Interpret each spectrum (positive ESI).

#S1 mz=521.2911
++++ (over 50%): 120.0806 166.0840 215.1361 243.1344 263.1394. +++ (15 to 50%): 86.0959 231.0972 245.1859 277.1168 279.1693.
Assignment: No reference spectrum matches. Formula: undetermined. Fragments with one fitting formula: 120.0806 C8H10N+, 86.0959 C5H12N+. Commonly read as 120.0806 (phenylalanine immonium), 86.0959 (leucine or isoleucine immonium), though other structures fit. Observed at 251 s.

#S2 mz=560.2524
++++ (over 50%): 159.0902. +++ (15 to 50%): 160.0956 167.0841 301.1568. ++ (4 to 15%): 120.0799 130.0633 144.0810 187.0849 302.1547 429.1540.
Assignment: Ion C27H38N5O6S+, likely [M+H]+ of C27H37N5O6S; structure open. Observed at 276 s.

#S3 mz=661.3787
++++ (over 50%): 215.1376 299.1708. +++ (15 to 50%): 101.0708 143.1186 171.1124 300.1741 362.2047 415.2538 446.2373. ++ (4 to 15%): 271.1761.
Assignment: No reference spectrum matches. Formula: undetermined. Fragments with one fitting formula: 171.1124 C8H15N2O2+, 101.0708 C4H9N2O+. Observed at 246 s.

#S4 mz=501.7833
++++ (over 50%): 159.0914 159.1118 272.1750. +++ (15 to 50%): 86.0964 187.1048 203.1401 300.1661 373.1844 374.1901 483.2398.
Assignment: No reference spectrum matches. Formula: undetermined. Fragments with one fitting formula: 159.0914 C10H11N2+, 86.0964 C5H12N+. Commonly read as 159.0914 (tryptophan immonium), 86.0964 (leucine or isoleucine immonium), though other structures fit. Observed at 261 s.

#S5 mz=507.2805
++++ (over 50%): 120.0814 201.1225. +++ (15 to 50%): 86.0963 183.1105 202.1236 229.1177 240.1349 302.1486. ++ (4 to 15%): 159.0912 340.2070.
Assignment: Ion C25H39N4O7+, likely [M+H]+ of C25H38N4O7; structure open. (p = 0.79). Observed at 254 s.
Peak formulas, by exact mass: 340.2070 C13H30N3O7+; 302.1486 C16H20N3O3+; 240.1349 C13H20O4+•; 229.1177 C10H17N2O4+; 201.1225 C9H17N2O3+; 159.0912 C10H11N2+; 120.0814 C8H10N+; 86.0963 C5H12N+

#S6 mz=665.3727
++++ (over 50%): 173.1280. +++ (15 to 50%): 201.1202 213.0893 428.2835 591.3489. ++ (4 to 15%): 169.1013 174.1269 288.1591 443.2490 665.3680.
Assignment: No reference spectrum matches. Formula: undetermined. Fragments with one fitting formula: 174.1269 C12H16N+, 173.1280 C8H17N2O2+, 169.1013 C13H13+. Observed at 276 s.

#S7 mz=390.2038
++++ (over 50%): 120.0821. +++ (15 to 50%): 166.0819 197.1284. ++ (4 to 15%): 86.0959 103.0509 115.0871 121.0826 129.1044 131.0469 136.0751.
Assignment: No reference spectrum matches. Formula: undetermined. Fragments with one fitting formula: 136.0751 C8H10NO+, 86.0959 C5H12N+. Observed at 253 s.

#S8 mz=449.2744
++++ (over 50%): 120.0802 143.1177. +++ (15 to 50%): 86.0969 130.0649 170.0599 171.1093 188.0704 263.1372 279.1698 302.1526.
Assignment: Ion C23H37N4O5+, likely [M+H]+ of C23H36N4O5; structure open. (p = 0.72). Observed at 251 s.
Peak formulas, by exact mass: 302.1526 C21H20NO+; 279.1698 C15H23N2O3+; 188.0704 C11H10NO2+; 170.0599 C11H8NO+; 143.1177 C7H15N2O+; 130.0649 C9H8N+; 120.0802 C8H10N+; 86.0969 C5H12N+

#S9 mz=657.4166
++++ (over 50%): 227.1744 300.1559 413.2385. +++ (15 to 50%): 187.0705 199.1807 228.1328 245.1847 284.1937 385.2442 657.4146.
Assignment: Ion C31H57N6O9+, likely [M+H]+ of C31H56N6O9; structure open. (p = 0.89). Observed at 258 s.
Peak formulas, by exact mass: 657.4146 C31H57N6O9+ (precursor); 413.2385 C19H33N4O6+; 385.2442 C18H33N4O5+; 300.1559 C15H24O6+•; 284.1937 C12H24N6O2+•; 245.1847 C12H25N2O3+; 228.1328 C10H18N3O3+; 227.1744 C12H23N2O2+; 199.1807 C11H23N2O+; 187.0705 C7H11N2O4+

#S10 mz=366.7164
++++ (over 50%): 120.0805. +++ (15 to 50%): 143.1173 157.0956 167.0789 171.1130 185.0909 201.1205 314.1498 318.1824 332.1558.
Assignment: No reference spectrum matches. Formula: undetermined. Fragments with one fitting formula: 143.1173 C7H15N2O+, 120.0805 C8H10N+. Commonly read as 120.0805 (phenylalanine immonium), though other structures fit. Observed at 252 s.

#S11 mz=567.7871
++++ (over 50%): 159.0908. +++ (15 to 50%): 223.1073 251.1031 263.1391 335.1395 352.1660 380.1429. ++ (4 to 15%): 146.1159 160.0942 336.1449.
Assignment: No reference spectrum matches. Formula: undetermined. Fragments with one fitting formula: 159.0908 C10H11N2+. Commonly read as 159.0908 (tryptophan immonium), though other structures fit. Observed at 257 s.

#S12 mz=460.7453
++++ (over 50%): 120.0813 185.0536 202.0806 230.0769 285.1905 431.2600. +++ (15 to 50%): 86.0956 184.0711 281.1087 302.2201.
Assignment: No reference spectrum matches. Formula: undetermined. Fragments with one fitting formula: 86.0956 C5H12N+. Observed at 247 s.

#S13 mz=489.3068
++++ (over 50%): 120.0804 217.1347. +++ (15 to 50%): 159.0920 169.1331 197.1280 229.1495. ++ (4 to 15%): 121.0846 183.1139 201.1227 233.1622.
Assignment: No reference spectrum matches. Formula: undetermined. Fragments with one fitting formula: 169.1331 C9H17N2O+, 120.0804 C8H10N+. Commonly read as 120.0804 (phenylalanine immonium), though other structures fit. Observed at 260 s.

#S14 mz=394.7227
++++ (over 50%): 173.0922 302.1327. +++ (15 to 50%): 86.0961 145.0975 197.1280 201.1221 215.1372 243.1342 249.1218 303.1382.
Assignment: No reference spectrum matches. Formula: undetermined. Fragments with one fitting formula: 173.0922 C7H13N2O3+, 86.0961 C5H12N+. Commonly read as 86.0961 (leucine or isoleucine immonium), though other structures fit. Observed at 248 s.

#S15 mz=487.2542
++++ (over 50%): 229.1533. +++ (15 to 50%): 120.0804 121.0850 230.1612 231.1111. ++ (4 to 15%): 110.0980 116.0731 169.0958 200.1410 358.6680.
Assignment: Ion C25H35N4O6+, likely [M+H]+ of C25H34N4O6; structure open. (p = 0.78). Observed at 268 s.
Peak formulas, by exact mass: 231.1111 C13H15N2O2+; 229.1533 C11H21N2O3+; 169.0958 C8H13N2O2+; 120.0804 C8H10N+

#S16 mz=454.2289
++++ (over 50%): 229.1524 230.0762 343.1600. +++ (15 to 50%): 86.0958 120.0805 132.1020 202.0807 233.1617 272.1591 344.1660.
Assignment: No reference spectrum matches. Formula: undetermined. Fragments with one fitting formula: 132.1020 C6H14NO2+, 120.0805 C8H10N+, 86.0958 C5H12N+. Commonly read as 120.0805 (phenylalanine immonium), though other structures fit. Observed at 246 s.

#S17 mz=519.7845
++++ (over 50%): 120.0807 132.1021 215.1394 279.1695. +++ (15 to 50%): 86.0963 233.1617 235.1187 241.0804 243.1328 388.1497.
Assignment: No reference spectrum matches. Formula: undetermined. Fragments with one fitting formula: 132.1021 C6H14NO2+, 120.0807 C8H10N+, 86.0963 C5H12N+. Commonly read as 120.0807 (phenylalanine immonium), 86.0963 (leucine or isoleucine immonium), though other structures fit. Observed at 244 s.

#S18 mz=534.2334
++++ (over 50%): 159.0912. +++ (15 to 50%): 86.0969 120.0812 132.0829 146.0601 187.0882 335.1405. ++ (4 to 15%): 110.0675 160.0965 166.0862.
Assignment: Tentative composition C28H32N5O6+. (p = 0.72). Observed at 268 s.
Peak formulas, by exact mass: 335.1405 C23H17N3+•; 166.0862 C9H12NO2+; 159.0912 C10H11N2+; 146.0601 C9H8NO+; 120.0812 C8H10N+; 86.0969 C5H12N+

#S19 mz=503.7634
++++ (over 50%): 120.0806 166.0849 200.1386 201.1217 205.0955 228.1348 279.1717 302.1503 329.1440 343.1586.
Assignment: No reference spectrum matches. Formula: undetermined. Fragments with one fitting formula: 120.0806 C8H10N+. Commonly read as 120.0806 (phenylalanine immonium), though other structures fit. Observed at 253 s.

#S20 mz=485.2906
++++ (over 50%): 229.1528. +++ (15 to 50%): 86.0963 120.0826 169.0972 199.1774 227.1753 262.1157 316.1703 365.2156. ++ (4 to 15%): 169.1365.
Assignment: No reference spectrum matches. Formula: undetermined. Fragments with one fitting formula: 169.0972 C8H13N2O2+, 86.0963 C5H12N+. Commonly read as 86.0963 (leucine or isoleucine immonium), though other structures fit. Observed at 265 s.

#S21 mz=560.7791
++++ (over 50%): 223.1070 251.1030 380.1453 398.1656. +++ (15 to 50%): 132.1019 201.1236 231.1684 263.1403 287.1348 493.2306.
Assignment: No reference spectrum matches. Formula: undetermined. Fragments with one fitting formula: 132.1019 C6H14NO2+. Observed at 242 s.

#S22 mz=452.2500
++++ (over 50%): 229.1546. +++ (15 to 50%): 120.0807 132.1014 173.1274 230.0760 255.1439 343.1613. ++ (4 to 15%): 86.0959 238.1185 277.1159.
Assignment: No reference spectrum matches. Formula: undetermined. Fragments with one fitting formula: 132.1014 C6H14NO2+, 120.0807 C8H10N+, 86.0959 C5H12N+. Commonly read as 120.0807 (phenylalanine immonium), though other structures fit. Observed at 245 s.

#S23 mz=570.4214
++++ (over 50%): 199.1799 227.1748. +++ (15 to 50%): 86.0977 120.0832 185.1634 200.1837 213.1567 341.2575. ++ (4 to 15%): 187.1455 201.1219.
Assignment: Tentative composition C29H56N5O6+. (p = 0.59). Observed at 274 s.
Peak formulas, by exact mass: 227.1748 C12H23N2O2+; 201.1219 C9H17N2O3+; 199.1799 C11H23N2O+; 185.1634 C10H21N2O+

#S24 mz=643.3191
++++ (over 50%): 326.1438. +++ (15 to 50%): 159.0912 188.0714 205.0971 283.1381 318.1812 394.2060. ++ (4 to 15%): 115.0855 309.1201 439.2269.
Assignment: Tentative composition C30H43N8O8+. (p = 0.51). Observed at 243 s.
Peak formulas, by exact mass: 318.1812 C17H24N3O3+; 309.1201 C14H13N8O+; 283.1381 C11H23O8+; 205.0971 C11H13N2O2+; 159.0912 C10H11N2+; 115.0855 C5H11N2O+

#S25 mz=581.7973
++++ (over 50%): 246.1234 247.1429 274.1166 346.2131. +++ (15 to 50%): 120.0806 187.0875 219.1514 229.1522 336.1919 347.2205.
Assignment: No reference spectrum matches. Formula: undetermined. Fragments with one fitting formula: 120.0806 C8H10N+. Commonly read as 120.0806 (phenylalanine immonium), though other structures fit. Observed at 251 s.

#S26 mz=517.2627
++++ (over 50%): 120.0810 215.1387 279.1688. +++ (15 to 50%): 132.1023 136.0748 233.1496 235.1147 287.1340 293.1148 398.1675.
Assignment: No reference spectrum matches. Formula: undetermined. Fragments with one fitting formula: 120.0810 C8H10N+. Commonly read as 120.0810 (phenylalanine immonium), though other structures fit. Observed at 245 s.

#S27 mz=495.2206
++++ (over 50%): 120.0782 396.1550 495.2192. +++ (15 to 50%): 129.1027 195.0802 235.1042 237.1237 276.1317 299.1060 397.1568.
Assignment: Ion C24H32N4NaO6+, likely [M+Na]+ of C24H32N4O6; structure open. This ion alone may not settle the call. (p = 0.78). Observed at 243 s.
Peak formulas, by exact mass: 495.2192 C24H32N4NaO6+ (precursor); 396.1550 C21H22N3O5+ (C3H10NNaO lost); 299.1060 C21H15O2+; 276.1317 C12H19N3NaO3+; 235.1042 C10H16N2NaO3+; 195.0802 C14H11O+; 129.1027 C6H13N2O+; 120.0782 C6H11NNa+

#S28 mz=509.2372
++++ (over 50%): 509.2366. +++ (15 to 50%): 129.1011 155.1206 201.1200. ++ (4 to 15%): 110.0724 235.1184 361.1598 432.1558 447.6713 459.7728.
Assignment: Tentative composition C25H34N4NaO6+. This ion alone may not settle the call. (p = 0.72). Observed at 269 s.
Peak formulas, by exact mass: 509.2366 C25H34N4NaO6+ (precursor); 235.1184 C11H15N4O2+; 201.1200 C7H18N2NaO3+; 129.1011 C6H13N2O+

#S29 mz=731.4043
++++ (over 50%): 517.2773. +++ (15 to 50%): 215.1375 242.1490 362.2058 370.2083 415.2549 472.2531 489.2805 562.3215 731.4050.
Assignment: Tentative composition C35H55N8O9+. This scan alone may not settle the call. (p = 0.51). Observed at 247 s.
Peak formulas, by exact mass: 731.4050 C35H55N8O9+ (precursor); 562.3215 C28H44N5O7+; 370.2083 C16H28N5O5+; 362.2058 C19H28N3O4+; 242.1490 C11H20N3O3+

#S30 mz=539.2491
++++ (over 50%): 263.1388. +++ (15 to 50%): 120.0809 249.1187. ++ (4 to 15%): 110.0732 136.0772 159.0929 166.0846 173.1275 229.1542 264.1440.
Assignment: Tentative composition C28H35N4O7+. (p = 0.59). Observed at 253 s.
Peak formulas, by exact mass: 263.1388 C14H19N2O3+; 249.1187 C8H17N4O5+; 229.1542 C11H21N2O3+; 173.1275 C8H17N2O2+; 120.0809 C8H10N+

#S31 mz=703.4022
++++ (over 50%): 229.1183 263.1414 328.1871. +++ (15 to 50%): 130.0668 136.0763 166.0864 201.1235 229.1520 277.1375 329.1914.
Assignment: Ion C35H55N6O9+, likely [M+H]+ of C35H54N6O9; structure open. This scan alone may not settle the call. (p = 0.86). Observed at 272 s.
Peak formulas, by exact mass: 328.1871 C17H28O6+•; 201.1235 C9H17N2O3+; 166.0864 C9H12NO2+

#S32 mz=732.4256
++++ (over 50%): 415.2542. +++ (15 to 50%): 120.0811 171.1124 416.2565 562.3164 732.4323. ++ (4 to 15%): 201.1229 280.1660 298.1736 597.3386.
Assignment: Ion C36H58N7O9+, likely [M+H]+ of C36H57N7O9; structure open. (p = 0.88). Observed at 250 s.
Peak formulas, by exact mass: 732.4323 C36H58N7O9+ (precursor); 415.2542 C19H35N4O6+; 280.1660 C16H24O4+•; 201.1229 C9H17N2O3+; 171.1124 C8H15N2O2+; 120.0811 C8H10N+

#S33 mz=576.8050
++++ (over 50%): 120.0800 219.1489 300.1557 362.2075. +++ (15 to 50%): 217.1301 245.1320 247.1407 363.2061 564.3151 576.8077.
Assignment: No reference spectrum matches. Formula: undetermined. Fragments with one fitting formula: 120.0800 C8H10N+. Commonly read as 120.0800 (phenylalanine immonium), though other structures fit. Observed at 255 s.

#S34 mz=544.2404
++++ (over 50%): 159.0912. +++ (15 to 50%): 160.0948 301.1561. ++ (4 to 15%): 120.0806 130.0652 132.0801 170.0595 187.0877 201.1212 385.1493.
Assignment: Ion C26H34N5O8+, likely [M+H]+ of C26H33N5O8; structure open. (p = 0.73). Observed at 255 s.
Peak formulas, by exact mass: 385.1493 C19H21N4O5+; 301.1561 C20H19N3+•; 170.0595 C11H8NO+; 159.0912 C10H11N2+; 132.0801 C9H10N+; 130.0652 C9H8N+; 120.0806 C8H10N+

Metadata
Organism or sample type: Homo sapiens
Acquired on: maXis
Preparation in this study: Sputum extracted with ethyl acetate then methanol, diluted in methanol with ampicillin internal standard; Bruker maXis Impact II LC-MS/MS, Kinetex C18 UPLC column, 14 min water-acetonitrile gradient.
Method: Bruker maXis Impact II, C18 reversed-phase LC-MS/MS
Clinical group: cystic fibrosis
Extract: ethyl acetate and methanol
Material: sputum
Study: Longitudinal CF Sputum Samples
Keywords: Cystic Fibrosis
Repository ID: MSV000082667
